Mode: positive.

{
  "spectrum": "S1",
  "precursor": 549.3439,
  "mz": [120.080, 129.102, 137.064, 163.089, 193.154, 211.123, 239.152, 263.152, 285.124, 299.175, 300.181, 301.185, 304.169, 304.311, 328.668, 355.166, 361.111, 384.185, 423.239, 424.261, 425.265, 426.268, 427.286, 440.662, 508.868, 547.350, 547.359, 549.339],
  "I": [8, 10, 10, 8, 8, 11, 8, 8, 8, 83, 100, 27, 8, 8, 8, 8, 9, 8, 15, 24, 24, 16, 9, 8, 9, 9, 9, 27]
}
Ion formula probably C32H45N4O4+. This scan alone may not settle the call. tR 6.0 min.
Annotated peaks: 120.080 C8H10N+; 193.154 C8H21N2O3+; 211.123 C14H15N2+; 285.124 C16H17N2O3+; 355.166 C20H23N2O4+; 425.265 C27H37O4+; 549.339 C32H45N4O4+ (precursor)

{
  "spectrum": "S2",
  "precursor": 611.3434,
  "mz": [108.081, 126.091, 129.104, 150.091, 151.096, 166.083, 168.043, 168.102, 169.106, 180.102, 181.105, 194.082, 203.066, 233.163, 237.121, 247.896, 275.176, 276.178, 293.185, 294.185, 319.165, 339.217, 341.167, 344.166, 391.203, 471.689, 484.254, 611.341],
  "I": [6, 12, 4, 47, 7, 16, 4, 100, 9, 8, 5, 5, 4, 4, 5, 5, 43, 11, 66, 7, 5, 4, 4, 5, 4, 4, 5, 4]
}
Likely formula C33H46N4O7 ([M+H]+, ion C33H47N4O7+). Class: Tetrapyrroles and derivatives. tR 6.5 min.
Annotated peaks: 108.081 C7H10N+; 126.091 C7H12NO+; 150.091 C9H12NO+; 166.083 C4H12N3O4+; 168.102 C9H14NO2+; 180.102 C10H14NO2+; 194.082 C10H12NO3+; 275.176 C16H23N2O2+; 294.185 C20H24NO+; 344.166 C23H22NO2+; 484.254 C31H34NO4+; 611.341 C33H47N4O7+ (precursor)

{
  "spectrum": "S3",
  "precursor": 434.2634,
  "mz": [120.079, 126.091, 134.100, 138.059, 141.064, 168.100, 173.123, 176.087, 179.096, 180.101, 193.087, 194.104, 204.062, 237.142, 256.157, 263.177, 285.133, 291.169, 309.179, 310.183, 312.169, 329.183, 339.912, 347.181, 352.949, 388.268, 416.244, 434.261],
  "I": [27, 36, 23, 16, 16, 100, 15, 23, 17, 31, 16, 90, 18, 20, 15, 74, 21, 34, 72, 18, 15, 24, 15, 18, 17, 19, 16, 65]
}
Composition C23H36N3O5+; not identified further. This scan alone may not settle the call. tR 5.1 min.
Annotated peaks: 120.079 C8H10N+; 126.091 C7H12NO+; 141.064 C6H9N2O2+; 168.100 C9H14NO2+; 180.101 C10H14NO2+; 193.087 C11H13O3+; 194.104 C7H16NO5+; 204.062 C6H10N3O5+; 237.142 C9H21N2O5+; 256.157 C13H22NO4+; 291.169 C16H23N2O3+; 309.179 C16H25N2O4+; 329.183 C19H25N2O3+; 434.261 C23H36N3O5+ (precursor)

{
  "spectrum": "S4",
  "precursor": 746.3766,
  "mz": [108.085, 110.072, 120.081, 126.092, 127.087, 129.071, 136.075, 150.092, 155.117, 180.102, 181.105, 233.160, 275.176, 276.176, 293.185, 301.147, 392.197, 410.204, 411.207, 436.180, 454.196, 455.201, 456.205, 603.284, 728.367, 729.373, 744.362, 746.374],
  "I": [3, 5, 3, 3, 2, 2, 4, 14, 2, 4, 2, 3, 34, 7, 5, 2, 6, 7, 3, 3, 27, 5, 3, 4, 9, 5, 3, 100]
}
Neutral losses: H2O to 728.367. Tentative formulas, best first: C32H60NO18+ (score 0.43, explains 97%); C39H56NO13+ (score 0.25, explains 97%). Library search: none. tR 5.9 min.

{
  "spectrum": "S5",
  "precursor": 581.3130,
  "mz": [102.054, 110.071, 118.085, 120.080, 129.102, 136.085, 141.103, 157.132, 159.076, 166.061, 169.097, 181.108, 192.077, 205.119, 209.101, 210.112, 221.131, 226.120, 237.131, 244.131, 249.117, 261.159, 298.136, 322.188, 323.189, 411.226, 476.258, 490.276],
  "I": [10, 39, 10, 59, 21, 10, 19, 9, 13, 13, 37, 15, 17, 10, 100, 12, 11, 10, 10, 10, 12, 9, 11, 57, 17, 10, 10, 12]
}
Small ions: 118.085 C5H12NO2+, 102.054 C4H8NO2+. No formula scored well. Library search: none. tR 5.4 min.

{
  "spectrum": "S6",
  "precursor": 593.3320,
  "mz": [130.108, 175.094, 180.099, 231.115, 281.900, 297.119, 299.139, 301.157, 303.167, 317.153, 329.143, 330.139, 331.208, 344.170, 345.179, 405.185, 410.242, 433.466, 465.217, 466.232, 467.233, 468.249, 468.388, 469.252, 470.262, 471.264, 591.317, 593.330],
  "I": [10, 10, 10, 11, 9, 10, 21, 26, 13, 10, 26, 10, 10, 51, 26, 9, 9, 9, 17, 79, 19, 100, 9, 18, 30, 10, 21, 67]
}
Likely formula C33H44N4O6 ([M+H]+, ion C33H45N4O6+). tR 6.1 min.
Annotated peaks: 180.099 C5H14N3O4+; 297.119 C12H17N4O5+; 303.167 C12H23N4O5+; 331.208 C24H27O+; 405.185 C24H25N2O4+; 410.242 C24H32N3O3+; 466.232 C26H32N3O5+; 470.262 C26H36N3O5+; 593.330 C33H45N4O6+ (precursor)
Chance of each structure for C33H44N4O6 [M+H]+: 0.46 Urobilinogen, CCC1=C(C)C(Cc2[nH]c(Cc3[nH]c(CC4NC(=O)C(C)=C4CC)c(C)c3CCC(=O)O)c(CCC(=O)O)c2C)NC1=O; 0.04 CCC1=C(C)C(Cc2[nH]c(Cc3[nH]c(CC4NC(=O)C(CC)=C4C)c(C)c3CCC(=O)O)c(CCC(=O)O)c2C)NC1=O; 0.04 C=CC1=C(C)C(Cc2[nH]c(Cc3[nH]c(CC4NC(=O)C(C)C4CC)c(C)c3CCC(=O)O)c(CCC(=O)O)c2C)NC1=O; 0.46 not listed

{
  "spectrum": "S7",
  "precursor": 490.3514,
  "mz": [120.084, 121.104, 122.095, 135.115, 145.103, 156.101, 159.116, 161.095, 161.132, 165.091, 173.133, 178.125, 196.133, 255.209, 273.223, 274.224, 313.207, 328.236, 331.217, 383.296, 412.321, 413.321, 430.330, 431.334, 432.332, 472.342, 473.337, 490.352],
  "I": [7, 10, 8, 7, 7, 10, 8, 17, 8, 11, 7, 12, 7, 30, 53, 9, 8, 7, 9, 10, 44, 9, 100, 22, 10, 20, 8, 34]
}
Likely formula C29H47NO5 ([M+H]+, ion C29H48NO5+). Class: Steroids and steroid derivatives. tR 6.8 min.
Annotated peaks: 135.115 C10H15+; 145.103 C11H13+; 156.101 C8H14NO2+; 159.116 C12H15+; 161.095 C11H13O+; 161.132 C12H17+; 165.091 C10H13O2+; 173.133 C13H17+; 196.133 C11H18NO2+; 255.209 C19H27+; 273.223 C19H29O+; 383.296 C26H39O2+; 412.321 C27H42NO2+ (loss of C2H6O3); 430.330 C27H44NO3+ (loss of C2H4O2); 472.342 C29H46NO4+ (loss of H2O); 490.352 C29H48NO5+ (precursor)
Chance of each structure for C29H47NO5 [M+H]+: 0.15 CC(=O)OC1CC(CO)CNC12OC1CC3C4CCC5CC(O)CCC5(C)C4CCC3(C)C1C2C (in silico); 0.03 CC(=O)OC1CCC2(C)C(CCC3C2CCC2(C)C3CC3OC4(NCC(CO)CC4O)C(C)C32)C1 (in silico); 0.82 not listed

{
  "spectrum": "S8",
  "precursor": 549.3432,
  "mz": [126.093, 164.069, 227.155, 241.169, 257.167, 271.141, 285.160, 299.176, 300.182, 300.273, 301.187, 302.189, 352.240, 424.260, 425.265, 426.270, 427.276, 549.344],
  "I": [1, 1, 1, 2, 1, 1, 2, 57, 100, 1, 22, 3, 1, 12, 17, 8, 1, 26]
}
Likely formula C32H44N4O4 ([M+H]+, ion C32H45N4O4+). This scan alone may not settle the call. tR 6.0 min.
Annotated peaks: 299.176 C18H23N2O2+; 425.265 C27H37O4+; 549.344 C32H45N4O4+ (precursor)

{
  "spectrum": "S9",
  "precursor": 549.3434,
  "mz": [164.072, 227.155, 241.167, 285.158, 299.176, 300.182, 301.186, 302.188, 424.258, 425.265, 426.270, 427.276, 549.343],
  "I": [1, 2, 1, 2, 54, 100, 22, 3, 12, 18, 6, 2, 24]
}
Likely formula C32H44N4O4 ([M+H]+, ion C32H45N4O4+). This scan alone may not settle the call. tR 6.1 min.
Annotated peaks: 299.176 C18H23N2O2+; 424.258 C25H34N3O3+; 425.265 C27H37O4+; 549.343 C32H45N4O4+ (precursor)

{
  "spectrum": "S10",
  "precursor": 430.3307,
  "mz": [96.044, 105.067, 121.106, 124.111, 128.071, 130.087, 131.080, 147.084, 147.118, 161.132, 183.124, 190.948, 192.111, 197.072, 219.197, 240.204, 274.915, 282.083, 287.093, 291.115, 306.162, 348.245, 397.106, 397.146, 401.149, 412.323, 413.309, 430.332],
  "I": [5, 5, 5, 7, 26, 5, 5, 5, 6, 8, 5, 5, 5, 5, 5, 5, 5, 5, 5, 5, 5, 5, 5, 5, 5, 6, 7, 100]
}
Ion formula probably C27H44NO3+. tR 5.5 min.

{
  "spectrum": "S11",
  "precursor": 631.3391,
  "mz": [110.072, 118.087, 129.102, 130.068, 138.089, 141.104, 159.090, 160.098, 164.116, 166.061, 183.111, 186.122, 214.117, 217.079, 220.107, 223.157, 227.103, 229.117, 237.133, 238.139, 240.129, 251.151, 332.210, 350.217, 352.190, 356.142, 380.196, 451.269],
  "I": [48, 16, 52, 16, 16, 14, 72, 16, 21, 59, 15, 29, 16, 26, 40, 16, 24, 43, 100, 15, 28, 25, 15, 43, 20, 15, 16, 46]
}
Small ions: 141.104 C7H13N2O+, 118.087 C5H12NO2+. No formula scored well. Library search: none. tR 5.0 min.

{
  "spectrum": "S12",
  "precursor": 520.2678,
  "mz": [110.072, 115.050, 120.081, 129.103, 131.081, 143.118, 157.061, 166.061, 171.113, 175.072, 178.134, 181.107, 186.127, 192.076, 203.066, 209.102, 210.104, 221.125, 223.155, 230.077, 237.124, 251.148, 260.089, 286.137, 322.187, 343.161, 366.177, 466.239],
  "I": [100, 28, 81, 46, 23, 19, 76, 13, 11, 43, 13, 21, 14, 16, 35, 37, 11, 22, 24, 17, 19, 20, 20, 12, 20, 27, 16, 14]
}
Neutral losses: 3 H2O to 466.239. No formula scored well. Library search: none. tR 4.3 min.

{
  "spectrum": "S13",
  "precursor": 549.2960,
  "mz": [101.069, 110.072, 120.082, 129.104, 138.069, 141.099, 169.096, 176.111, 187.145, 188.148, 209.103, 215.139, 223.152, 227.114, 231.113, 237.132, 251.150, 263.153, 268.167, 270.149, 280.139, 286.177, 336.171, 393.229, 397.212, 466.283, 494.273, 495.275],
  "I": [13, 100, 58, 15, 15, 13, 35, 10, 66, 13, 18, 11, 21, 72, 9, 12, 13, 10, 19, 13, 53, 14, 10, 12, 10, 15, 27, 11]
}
Small ions: 101.069 C4H9N2O+. No formula scored well. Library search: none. tR 4.5 min.

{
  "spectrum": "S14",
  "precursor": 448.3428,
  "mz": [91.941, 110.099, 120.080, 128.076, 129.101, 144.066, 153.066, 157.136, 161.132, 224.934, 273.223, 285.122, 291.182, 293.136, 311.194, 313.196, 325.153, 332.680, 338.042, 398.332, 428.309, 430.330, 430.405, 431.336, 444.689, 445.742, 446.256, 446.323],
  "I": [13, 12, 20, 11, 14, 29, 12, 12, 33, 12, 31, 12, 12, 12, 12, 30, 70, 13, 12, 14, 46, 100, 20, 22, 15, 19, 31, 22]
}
Ion formula probably C27H46NO4+. Much of the strong signal is not assigned to this ion. tR 5.2 min.

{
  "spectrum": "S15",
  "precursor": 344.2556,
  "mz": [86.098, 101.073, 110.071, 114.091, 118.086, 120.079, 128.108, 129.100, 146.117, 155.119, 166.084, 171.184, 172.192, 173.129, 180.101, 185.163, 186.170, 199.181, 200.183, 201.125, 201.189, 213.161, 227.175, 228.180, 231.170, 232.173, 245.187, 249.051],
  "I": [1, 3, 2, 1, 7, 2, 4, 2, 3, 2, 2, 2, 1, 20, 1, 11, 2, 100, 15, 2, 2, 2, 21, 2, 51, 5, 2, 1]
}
Likely formula C17H33N3O4 ([M+H]+, ion C17H34N3O4+). tR 3.8 min.
Annotated peaks: 118.086 C5H12NO2+; 128.108 C7H14NO+; 173.129 C8H17N2O2+; 185.163 C10H21N2O+; 199.181 C11H23N2O+; 227.175 C12H23N2O2+; 231.170 C11H23N2O3+
Chance of each structure for C17H33N3O4 [M+H]+: 0.08 Leu-Leu-Val, CC(C)CC(N)C(=O)NC(CC(C)C)C(=O)NC(C(=O)O)C(C)C; 0.03 Ile-Leu-Val, CCC(C)C(N)C(=O)NC(CC(C)C)C(=O)NC(C(=O)O)C(C)C; 0.89 not listed

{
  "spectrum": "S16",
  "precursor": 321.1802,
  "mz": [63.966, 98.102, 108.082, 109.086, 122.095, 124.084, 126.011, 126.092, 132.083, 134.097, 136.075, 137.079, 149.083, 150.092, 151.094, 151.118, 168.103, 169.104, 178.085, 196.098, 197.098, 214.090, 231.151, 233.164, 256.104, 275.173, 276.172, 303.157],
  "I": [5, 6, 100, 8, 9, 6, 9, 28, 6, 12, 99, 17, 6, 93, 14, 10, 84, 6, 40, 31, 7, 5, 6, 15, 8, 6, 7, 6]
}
Likely formula C17H24N2O4 ([M+H]+, ion C17H25N2O4+). tR 5.1 min.
Annotated peaks: 108.082 C7H10N+; 122.095 C8H12N+; 126.092 C7H12NO+; 132.083 C9H10N+; 134.097 C9H12N+; 136.075 C8H10NO+; 150.092 C9H12NO+; 168.103 C9H14NO2+; 178.085 C10H12NO2+; 196.098 C10H14NO3+; 197.098 C14H13O+; 231.151 C14H19N2O+ (loss of C3H6O3); 233.164 C14H21N2O+ (loss of C3H4O3); 275.173 C16H23N2O2+ (loss of CH2O2)

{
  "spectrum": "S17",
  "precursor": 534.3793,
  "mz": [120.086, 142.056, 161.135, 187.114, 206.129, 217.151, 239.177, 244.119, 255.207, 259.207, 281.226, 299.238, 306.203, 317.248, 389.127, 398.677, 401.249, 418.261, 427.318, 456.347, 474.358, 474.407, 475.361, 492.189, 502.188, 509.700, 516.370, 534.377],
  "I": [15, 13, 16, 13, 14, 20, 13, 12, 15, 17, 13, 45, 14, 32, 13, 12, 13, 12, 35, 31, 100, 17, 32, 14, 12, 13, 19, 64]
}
Ion formula probably C31H52NO6+. This scan alone may not settle the call. tR 6.2 min.
Annotated peaks: 187.114 C13H15O+; 239.177 C18H23+; 244.119 C11H18NO5+; 259.207 C18H27O+; 281.226 C21H29+; 299.238 C21H31O+; 317.248 C21H33O2+; 418.261 C24H36NO5+; 427.318 C28H43O3+; 456.347 C29H46NO3+ (loss of C2H6O3); 474.358 C29H48NO4+ (loss of C2H4O2); 516.370 C31H50NO5+ (loss of H2O); 534.377 C31H52NO6+ (precursor)

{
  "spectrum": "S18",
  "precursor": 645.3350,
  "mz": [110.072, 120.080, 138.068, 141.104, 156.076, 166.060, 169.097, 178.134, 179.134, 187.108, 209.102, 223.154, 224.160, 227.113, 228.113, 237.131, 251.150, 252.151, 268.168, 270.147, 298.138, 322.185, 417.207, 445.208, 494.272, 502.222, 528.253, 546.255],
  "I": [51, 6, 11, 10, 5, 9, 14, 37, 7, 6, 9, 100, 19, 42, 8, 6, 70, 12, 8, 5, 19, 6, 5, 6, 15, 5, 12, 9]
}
Ion formula probably C30H45N8O8+. tR 3.9 min.
Annotated peaks: 110.072 C5H8N3+; 120.080 C8H10N+; 141.104 C7H13N2O+; 156.076 C6H10N3O2+; 166.060 C7H8N3O2+; 169.097 C8H13N2O2+; 178.134 C10H16N3+; 187.108 C8H15N2O3+; 228.113 C13H14N3O+; 502.222 C25H32N3O8+; 528.253 C25H34N7O6+; 546.255 C26H36N5O8+ (loss of C4H9N3)

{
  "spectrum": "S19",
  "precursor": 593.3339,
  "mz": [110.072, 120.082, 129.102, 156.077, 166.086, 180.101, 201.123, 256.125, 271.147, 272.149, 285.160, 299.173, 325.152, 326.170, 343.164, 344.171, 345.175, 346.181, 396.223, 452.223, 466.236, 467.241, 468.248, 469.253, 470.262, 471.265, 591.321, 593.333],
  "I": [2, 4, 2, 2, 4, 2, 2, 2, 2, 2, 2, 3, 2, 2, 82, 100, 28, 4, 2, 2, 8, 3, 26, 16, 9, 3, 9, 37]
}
Likely formula C33H44N4O6 ([M+H]+, ion C33H45N4O6+). tR 5.3 min.
Annotated peaks: 468.248 C26H34N3O5+; 469.253 C30H33N2O3+; 470.262 C26H36N3O5+; 593.333 C33H45N4O6+ (precursor)
Chance of each structure for C33H44N4O6 [M+H]+: 0.12 CCC1=C(C)C(=O)NC1CC1=NC(=Cc2[nH]c(CC3NC(=O)C(CC)C3C)c(C)c2CCC(=O)O)C(CCC(=O)O)=C1C (in silico); 0.04 CCC=C(C)C(Cc1[nH]c(C=C2N=C(CC3NC(=O)C(C)=C3CC)C(C)=C2CCC(=O)O)c(CCC(=O)O)c1C)NC=O; 0.84 not listed

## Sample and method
Organism or sample type: Homo sapiens
Mass spectrometer: maXis
Study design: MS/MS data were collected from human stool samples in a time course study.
Material: stool
Method: maXis instrument, MS/MS
Dataset: Human Stool Study from Human Stool
Keywords: Human, Time Course, Stool
